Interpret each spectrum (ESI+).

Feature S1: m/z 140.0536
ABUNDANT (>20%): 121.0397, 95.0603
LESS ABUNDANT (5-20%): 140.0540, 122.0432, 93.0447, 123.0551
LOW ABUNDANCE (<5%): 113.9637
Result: Likely Urocanic acid, O=C(O)C=Cc1cnc[nH]1 (C6H6N2O2, [M+H]+). The selected precursor is its M+1 isotope peak. (p = 0.75). Retention time: 0.4 min.

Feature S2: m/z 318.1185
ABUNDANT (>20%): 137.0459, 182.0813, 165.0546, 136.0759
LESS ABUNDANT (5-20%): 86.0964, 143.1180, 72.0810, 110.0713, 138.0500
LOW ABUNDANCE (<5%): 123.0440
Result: Small ions: 86.0964 C5H12N+, 72.0810 C4H10N+. Retention time: 0.4 min.

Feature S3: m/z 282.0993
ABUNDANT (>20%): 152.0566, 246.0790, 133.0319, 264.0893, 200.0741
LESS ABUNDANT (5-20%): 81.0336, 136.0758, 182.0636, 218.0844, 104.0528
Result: Precursor loses H2O to 264.0893, 2 H2O to 246.0790, CH2O2 + H2O to 218.0844. Assigned ions: 264.0893 C10H18NO5S+, 246.0790 C10H16NO4S+, 200.0741 C9H14NO2S+, 136.0758 C8H10NO+, 133.0319 C5H9O2S+, 81.0336 C5H5O+. Ion C10H20NO6S+, likely [M+H]+ of C10H19NO6S; structure open. (p = 0.91). Retention time: 0.4 min.
Structure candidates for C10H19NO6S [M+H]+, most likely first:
  CSCCC(NC(=O)C(O)CC(O)CO)C(=O)O (in silico) 8%
  CSCCC(NCC(=O)C(O)C(O)CO)C(=O)O 5%
  something else 87%

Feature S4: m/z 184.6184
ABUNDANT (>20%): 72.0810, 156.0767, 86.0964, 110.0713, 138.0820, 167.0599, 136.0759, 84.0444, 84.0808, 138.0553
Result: No annotation. Retention time: 0.4 min.

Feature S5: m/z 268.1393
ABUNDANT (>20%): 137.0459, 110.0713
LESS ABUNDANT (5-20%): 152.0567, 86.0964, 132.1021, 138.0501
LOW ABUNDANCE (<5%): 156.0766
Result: Best ion formula, uncertain: C10H22NO7+. This ion alone may not settle the call. Retention time: 0.4 min.

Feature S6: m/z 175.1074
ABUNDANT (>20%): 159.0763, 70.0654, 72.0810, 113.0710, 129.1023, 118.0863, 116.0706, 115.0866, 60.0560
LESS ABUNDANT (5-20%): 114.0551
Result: Precursor loses CH2O2 to 129.1023, C2H4O2 to 115.0866. Main product ions: 159.0763 C6H11N2O3+, 70.0654 C4H8N+. [M+H]+ of C7H14N2O3; a weak lead is Gly-Val, CC(C)C(NC(=O)CN)C(=O)O or something close to it. (p = 0.59). Retention time: 0.5 min.
Structure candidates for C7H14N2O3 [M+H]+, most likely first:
  Gly-Val, CC(C)C(NC(=O)CN)C(=O)O 45%
  something else 55%

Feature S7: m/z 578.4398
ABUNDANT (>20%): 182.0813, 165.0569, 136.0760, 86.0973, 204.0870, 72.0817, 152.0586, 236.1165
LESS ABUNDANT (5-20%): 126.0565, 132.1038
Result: Small ions: 86.0973 C5H12N+, 72.0817 C4H10N+. Commonly read as 86.0973 (leucine or isoleucine immonium), though other structures fit. Retention time: 0.5 min.

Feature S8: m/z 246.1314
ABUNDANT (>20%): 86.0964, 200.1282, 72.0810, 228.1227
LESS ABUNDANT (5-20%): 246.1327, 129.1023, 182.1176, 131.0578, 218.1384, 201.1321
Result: Ion C11H20NO5+, likely [M+H]+ of C11H19NO5; structure open. Class: Carboxylic acids and derivatives. (p = 0.86). Retention time: 0.5 min.

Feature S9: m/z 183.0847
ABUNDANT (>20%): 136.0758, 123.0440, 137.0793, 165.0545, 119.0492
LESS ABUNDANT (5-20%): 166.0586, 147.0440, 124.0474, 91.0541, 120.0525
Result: Precursor loses NH3 to 166.0586. Likely Tyrosine, NC(Cc1ccc(O)cc1)C(=O)O (C9H11NO3, [M+H]+). The selected precursor is its M+1 isotope peak. (p = 0.86). Retention time: 0.5 min.

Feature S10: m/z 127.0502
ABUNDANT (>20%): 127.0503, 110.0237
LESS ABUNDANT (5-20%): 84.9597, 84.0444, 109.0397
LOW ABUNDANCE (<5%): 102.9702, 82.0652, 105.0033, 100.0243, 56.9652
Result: Precursor loses NH3 to 110.0237, H2O to 109.0397, HNCO to 84.0444. Likely Thymine, Cc1cnc(O)nc1O (C5H6N2O2, [M+H]+). (p = 0.87). Retention time: 0.5 min.
Structure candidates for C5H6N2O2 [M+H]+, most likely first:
  Thymine, Cc1cnc(O)nc1O 87%
  something else 13%

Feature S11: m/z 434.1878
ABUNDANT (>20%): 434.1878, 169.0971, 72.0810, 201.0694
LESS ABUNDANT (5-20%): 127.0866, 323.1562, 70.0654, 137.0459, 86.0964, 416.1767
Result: Precursor loses H2O to 416.1767. Assigned ions: 169.0971 C8H13N2O2+, 72.0810 C4H10N+. Ion C17H32N5O4S2+, likely [M+H]+ of C17H31N5O4S2; structure open. (p = 0.85). Retention time: 0.5 min.

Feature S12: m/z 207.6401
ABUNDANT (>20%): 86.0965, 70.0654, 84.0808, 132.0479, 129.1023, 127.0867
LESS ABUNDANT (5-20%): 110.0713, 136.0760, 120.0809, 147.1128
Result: No annotation. Retention time: 0.5 min.

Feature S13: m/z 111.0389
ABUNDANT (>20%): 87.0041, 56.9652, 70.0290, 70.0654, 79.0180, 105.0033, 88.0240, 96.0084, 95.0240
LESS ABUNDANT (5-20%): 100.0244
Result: No annotation. Retention time: 0.5 min.

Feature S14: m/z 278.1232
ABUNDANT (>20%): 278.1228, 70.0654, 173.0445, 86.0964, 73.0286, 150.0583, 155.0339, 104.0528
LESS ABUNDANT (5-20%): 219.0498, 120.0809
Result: Precursor loses C3H9N to 219.0498. Best ion formula, uncertain: C11H20NO7+. A better scan would help confirm this. (p = 0.86). Retention time: 0.6 min.
Structure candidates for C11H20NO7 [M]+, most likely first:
  C[N+](C)(C)CCOC(=O)CC(O)(CC(=O)O)C(=O)O 24%
  C[N+](C)(C)CCOC(=O)C(O)(CC(=O)O)CC(=O)O 9%
  C[N+](C)(C)CCOC(=O)CC(C(=O)O)C(O)C(=O)O 9%
  C[N+](C)(C)CCOC(=O)C(O)C(CC(=O)O)C(=O)O 5%
  something else 53%

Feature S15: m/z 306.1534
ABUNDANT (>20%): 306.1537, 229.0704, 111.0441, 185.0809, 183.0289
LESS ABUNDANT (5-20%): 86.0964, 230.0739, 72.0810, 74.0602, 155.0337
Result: Best ion formula, uncertain: C13H24NO7+. A better scan would help confirm this. (p = 0.78). Retention time: 0.6 min.

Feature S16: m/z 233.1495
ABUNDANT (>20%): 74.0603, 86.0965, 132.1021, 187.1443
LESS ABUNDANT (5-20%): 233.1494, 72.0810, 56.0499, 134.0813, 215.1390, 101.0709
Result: Precursor loses CH2O2 to 187.1443. Main product ions: 187.1443 C9H19N2O2+, 132.1021 C6H14NO2+, 86.0965 C5H12N+, 74.0603 C3H8NO+, 72.0810 C4H10N+, 56.0499 C3H6N+. Ion C10H21N2O4+, likely [M+H]+ of C10H20N2O4; structure open. (p = 0.97). Retention time: 0.6 min.
Structure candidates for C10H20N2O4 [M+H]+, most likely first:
  Threonylleucine, CC(C)CC(NC(=O)C(N)C(C)O)C(=O)O 30%
  Thr-Ile, CCC(C)C(NC(=O)C(N)C(C)O)C(=O)O 10%
  something else 60%

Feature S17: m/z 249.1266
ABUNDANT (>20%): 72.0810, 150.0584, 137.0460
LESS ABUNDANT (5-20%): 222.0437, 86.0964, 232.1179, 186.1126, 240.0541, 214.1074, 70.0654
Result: Assigned ions: 186.1126 C9H16NO3+, 150.0584 C5H12NO2S+, 86.0964 C5H12N+, 72.0810 C4H10N+. Ion C10H21N2O3S+, likely [M+H]+ of C10H20N2O3S; structure open. (p = 0.99). Retention time: 0.6 min.
Structure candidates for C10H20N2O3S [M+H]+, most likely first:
  CSCCC(NC(=O)C(N)C(C)C)C(=O)O 30%
  something else 70%

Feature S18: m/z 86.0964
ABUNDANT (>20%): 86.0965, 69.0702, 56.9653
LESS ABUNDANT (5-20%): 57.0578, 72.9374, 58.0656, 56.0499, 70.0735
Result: Precursor loses NH3 to 69.0702. Ion C5H12N+, likely [M+H]+ of C5H11N; structure open. A better scan would help confirm this. (p = 0.70). Retention time: 0.6 min.
Structure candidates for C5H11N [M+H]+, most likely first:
  Piperidine, C1CCNCC1 14%
  pentan-2-imine, CCCC(C)=N 6%
  something else 80%

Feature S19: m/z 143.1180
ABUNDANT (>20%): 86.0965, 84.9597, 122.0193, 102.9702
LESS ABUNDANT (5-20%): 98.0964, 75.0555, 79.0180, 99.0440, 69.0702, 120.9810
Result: Precursor loses CH3NO to 98.0964, C5H8 to 75.0555. Fragment formulas: 98.0964 C6H12N+, 86.0965 C5H12N+, 75.0555 C2H7N2O+, 69.0702 C5H9+. Best ion formula, uncertain: C7H15N2O+. Much of the strong signal is not assigned to this ion. Retention time: 0.7 min.

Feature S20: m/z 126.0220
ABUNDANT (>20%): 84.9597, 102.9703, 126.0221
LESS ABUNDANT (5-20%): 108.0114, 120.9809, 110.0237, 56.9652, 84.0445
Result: Precursor loses H2O to 108.0114. The ion is C2H8NO3S+. Much of the strong signal is not assigned to this ion. Retention time: 0.7 min.

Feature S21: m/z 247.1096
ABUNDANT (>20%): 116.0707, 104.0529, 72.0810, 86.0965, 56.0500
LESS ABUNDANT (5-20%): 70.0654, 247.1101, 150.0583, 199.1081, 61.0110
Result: Main product ions: 116.0707 C5H10NO2+, 104.0529 C4H10NS+, 86.0965 C5H12N+, 72.0810 C4H10N+. Likely Methionylproline, CSCCC(N)C(=O)N1CCCC1C(=O)O or a close isomer (C10H18N2O3S, [M+H]+). Class: Carboxylic acids and derivatives. (p = 0.70). Retention time: 0.7 min.
Structure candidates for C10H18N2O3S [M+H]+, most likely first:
  Methionylproline, CSCCC(N)C(=O)N1CCCC1C(=O)O 70%
  something else 30%

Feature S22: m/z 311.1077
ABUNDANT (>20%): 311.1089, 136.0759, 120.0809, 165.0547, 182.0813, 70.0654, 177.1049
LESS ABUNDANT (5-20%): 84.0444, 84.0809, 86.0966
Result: Small ions: 120.0809 C8H10N+, 86.0966 C5H12N+, 84.0809 C5H10N+, 84.0444 C4H6NO+, 70.0654 C4H8N+. Commonly read as 120.0809 (phenylalanine immonium), 86.0966 (leucine or isoleucine immonium), 84.0809 (lysine or pipecolate immonium), though other structures fit. Retention time: 0.7 min.

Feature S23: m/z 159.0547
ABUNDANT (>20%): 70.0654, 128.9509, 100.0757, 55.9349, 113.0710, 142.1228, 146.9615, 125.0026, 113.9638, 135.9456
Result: Unassigned. Retention time: 0.7 min.

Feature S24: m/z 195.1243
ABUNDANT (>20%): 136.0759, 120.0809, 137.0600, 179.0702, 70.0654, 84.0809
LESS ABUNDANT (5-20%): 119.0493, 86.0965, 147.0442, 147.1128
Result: Best ion formula, uncertain: C9H15N4O+. This ion alone may not settle the call. (p = 0.65). Retention time: 0.7 min.

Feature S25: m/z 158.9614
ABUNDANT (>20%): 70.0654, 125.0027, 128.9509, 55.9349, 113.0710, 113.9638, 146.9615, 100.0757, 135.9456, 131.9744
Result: Likely iron adduct ion: FeC3H5NO3+. (p = 0.97). Retention time: 0.7 min.

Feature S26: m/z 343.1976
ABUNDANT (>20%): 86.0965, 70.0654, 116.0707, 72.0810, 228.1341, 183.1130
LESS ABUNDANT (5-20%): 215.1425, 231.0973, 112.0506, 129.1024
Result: Peaks explained: 116.0707 C5H10NO2+, 86.0965 C5H12N+, 72.0810 C4H10N+, 70.0654 C4H8N+. [M+H]+ of C15H26N4O5; a weak lead is Leu-Asn-Pro, CC(C)CC(N)C(=O)NC(CC(N)=O)C(=O)N1CCCC1C(=O)O or something close to it. (p = 0.51). Retention time: 0.7 min.
Structure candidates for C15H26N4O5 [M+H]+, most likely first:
  Leu-Asn-Pro, CC(C)CC(N)C(=O)NC(CC(N)=O)C(=O)N1CCCC1C(=O)O 38%
  Ile-Asn-Pro, CCC(C)C(N)C(=O)NC(CC(N)=O)C(=O)N1CCCC1C(=O)O 7%
  something else 55%

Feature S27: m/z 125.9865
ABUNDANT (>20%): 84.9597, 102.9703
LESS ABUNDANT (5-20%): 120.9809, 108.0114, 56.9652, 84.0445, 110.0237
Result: Likely calcium adduct ion: CaC3H4NO2+. (p = 0.65). Retention time: 0.7 min.

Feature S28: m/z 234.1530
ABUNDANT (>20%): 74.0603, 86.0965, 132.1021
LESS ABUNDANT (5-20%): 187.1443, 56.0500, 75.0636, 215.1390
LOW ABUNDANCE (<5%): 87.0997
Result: [M+H]+ of C10H20N2O4; a weak lead is Ile-Thr, CCC(C)C(N)C(=O)NC(C(=O)O)C(C)O or something close to it. The selected precursor is its M+1 isotope peak. (p = 0.50). Retention time: 0.7 min.

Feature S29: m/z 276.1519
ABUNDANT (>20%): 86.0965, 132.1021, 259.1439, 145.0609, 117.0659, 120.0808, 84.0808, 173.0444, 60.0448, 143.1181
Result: Small ions: 120.0808 C8H10N+, 86.0965 C5H12N+, 84.0808 C5H10N+, 60.0448 C2H6NO+. Commonly read as 120.0808 (phenylalanine immonium), 86.0965 (leucine or isoleucine immonium), 84.0808 (lysine or pipecolate immonium), though other structures fit. Retention time: 0.8 min.

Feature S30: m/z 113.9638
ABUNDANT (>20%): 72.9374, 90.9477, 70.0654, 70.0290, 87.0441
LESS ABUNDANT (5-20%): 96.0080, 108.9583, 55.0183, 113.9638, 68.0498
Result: Likely iron adduct ion: FeC2H4NO+. (p = 0.97). Retention time: 0.8 min.

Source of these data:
Sample origin: Mus musculus
Acquired on: Q-Exactive
Preparation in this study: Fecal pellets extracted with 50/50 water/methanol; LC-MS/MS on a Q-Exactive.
Sample: treatment: intermittent hypoxia (IHH); material: feces; medium: high-fat diet; dose: 6 weeks; extract: 50/50 water/methanol; genotype: LDLR knockout; time: collection 4; cage: 5; setting: In chamber; latitude and longitude as deposited: 32.84 N, 117.26 W
Project: Mouse Fecal Metabolites
Tags: Mouse, Fecal, Feces
